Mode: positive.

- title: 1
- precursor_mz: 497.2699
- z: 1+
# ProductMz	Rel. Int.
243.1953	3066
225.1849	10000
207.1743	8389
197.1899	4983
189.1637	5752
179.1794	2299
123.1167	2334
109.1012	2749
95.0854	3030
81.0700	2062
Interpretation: Low-mass fragments fit 123.1167 C9H15+, 109.1012 C8H13+, 95.0854 C7H11+, 81.0700 C6H9+. Ranked ion formulas (unconfirmed): C21H41N2O11+ (100% of fragment height). Elutes at 4.2 min.

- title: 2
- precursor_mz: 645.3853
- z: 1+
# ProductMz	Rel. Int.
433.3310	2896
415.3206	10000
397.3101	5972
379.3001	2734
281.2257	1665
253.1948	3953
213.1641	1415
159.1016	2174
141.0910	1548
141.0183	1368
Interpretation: Ion formula probably C33H57O12+. (p = 0.59). Elutes at 4.2 min.
Annotated peaks: 433.3310: C27H45O4+ | 415.3206: C27H43O3+ | 281.2257: C21H29+ | 253.1948: C19H25+ | 213.1641: C16H21+ | 159.1016: C8H15O3+ | 141.0910: C8H13O2+ | 141.0183: C6H5O4+

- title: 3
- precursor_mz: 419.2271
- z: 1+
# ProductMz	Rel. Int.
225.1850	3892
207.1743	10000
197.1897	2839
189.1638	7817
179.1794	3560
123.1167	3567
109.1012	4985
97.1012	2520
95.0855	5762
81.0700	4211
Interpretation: Likely formula C20H34O9 ([M+H]+, ion C20H35O9+). (p = 0.86). Elutes at 4.2 min.
Annotated peaks: 225.1850: C14H25O2+ (loss of C6H10O7) | 207.1743: C14H23O+ | 197.1897: C13H25O+ | 189.1638: C14H21+ | 179.1794: C13H23+ | 123.1167: C9H15+ | 109.1012: C8H13+ | 97.1012: C7H13+ | 95.0855: C7H11+ | 81.0700: C6H9+

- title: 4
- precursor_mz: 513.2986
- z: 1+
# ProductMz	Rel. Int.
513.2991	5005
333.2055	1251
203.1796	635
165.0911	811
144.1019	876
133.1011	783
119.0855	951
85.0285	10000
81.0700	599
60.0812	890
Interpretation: Ranked ion formulas (unconfirmed): C26H45N2O6S+ (100% of fragment height). Assuming C26H45N2O6S+: peaks explained: 333.2055 C20H29O4+, 203.1796 C15H23+, 165.0911 C10H13O2+, 144.1019 C7H14NO2+, 133.1011 C10H13+, 119.0855 C9H11+, 85.0285 C4H5O2+, 81.0700 C6H9+, 60.0812 C3H10N+. Elutes at 4.2 min.

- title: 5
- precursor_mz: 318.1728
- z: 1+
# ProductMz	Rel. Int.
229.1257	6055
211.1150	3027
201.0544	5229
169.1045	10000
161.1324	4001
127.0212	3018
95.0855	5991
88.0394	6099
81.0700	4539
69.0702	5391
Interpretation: Likely formula C15H27NO4S ([M+H]+, ion C15H28NO4S+). Class: Carboxylic acids and derivatives. (p = 0.75). Elutes at 4.2 min.
Annotated peaks: 229.1257: C12H21O2S+ (loss of C3H7NO2) | 211.1150: C12H19OS+ (loss of C3H9NO3) | 169.1045: C10H17S+ (loss of C5H11NO4) | 161.1324: C12H17+ (loss of C3H11NO4S) | 127.0212: C6H7OS+ (loss of C9H21NO3) | 95.0855: C7H11+ | 88.0394: C3H6NO2+ | 81.0700: C6H9+ | 69.0702: C5H9+
Possible structures for C15H27NO4S [M+H]+ (probability): 5% CCCCCCC=CCC(CC(=O)O)SCC(N)C(=O)O (in silico) | 5% CCCCCCCC1CC(SCC(N)C(=O)O)CC(=O)O1 (in silico) | 90% other

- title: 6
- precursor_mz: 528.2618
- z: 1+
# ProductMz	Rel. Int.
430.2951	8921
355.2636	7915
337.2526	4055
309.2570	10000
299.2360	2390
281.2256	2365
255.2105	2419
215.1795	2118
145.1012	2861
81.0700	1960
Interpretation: Likely formula C26H41NO8S ([M+H]+, ion C26H42NO8S+). (p = 0.83). Elutes at 4.2 min.
Annotated peaks: 430.2951: C26H40NO4+ (loss of H2O4S) | 355.2636: C24H35O2+ (loss of C2H7NO6S) | 337.2526: C24H33O+ (loss of C2H9NO7S) | 309.2570: C23H33+ | 299.2360: C21H31O+ | 281.2256: C21H29+ | 255.2105: C19H27+ | 215.1795: C16H23+ | 145.1012: C11H13+ | 81.0700: C6H9+
Possible structures for C26H41NO8S [M+H]+ (probability): 12% CC(CCC(=O)NCC(=O)O)C1CCC2C3CCC4CC(OS(=O)(=O)O)CCC4(C)C3CC(=O)C12C (in silico) | 88% other

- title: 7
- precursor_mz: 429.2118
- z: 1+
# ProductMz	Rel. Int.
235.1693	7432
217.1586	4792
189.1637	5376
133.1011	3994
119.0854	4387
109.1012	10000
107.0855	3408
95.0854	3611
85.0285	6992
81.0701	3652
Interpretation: Likely formula C21H32O9 ([M+H]+, ion C21H33O9+). (p = 0.78). Elutes at 4.3 min.
Annotated peaks: 235.1693: C15H23O2+ (loss of C6H10O7) | 217.1586: C15H21O+ | 189.1637: C14H21+ | 133.1011: C10H13+ | 119.0854: C9H11+ | 109.1012: C8H13+ | 107.0855: C8H11+ | 95.0854: C7H11+ | 85.0285: C4H5O2+ | 81.0701: C6H9+

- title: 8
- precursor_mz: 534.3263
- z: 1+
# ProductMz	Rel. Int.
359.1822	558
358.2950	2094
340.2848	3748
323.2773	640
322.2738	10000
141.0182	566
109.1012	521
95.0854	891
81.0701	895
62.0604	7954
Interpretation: Likely formula C26H47NO10 ([M+H]+, ion C26H48NO10+). (p = 0.79). Elutes at 4.3 min.
Annotated peaks: 358.2950: C20H40NO4+ (loss of C6H8O6) | 340.2848: C20H38NO3+ (loss of C6H10O7) | 322.2738: C20H36NO2+ | 141.0182: C6H5O4+ | 109.1012: C8H13+ | 95.0854: C7H11+ | 81.0701: C6H9+ | 62.0604: C2H8NO+

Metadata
Sample origin: Homo sapiens
Mass spectrometer: Q Exactive
Material: urine
Method: C18 RP-UHPLC, positive mode, Q Exactive
Title: IIN - Seed Urine Data
MassIVE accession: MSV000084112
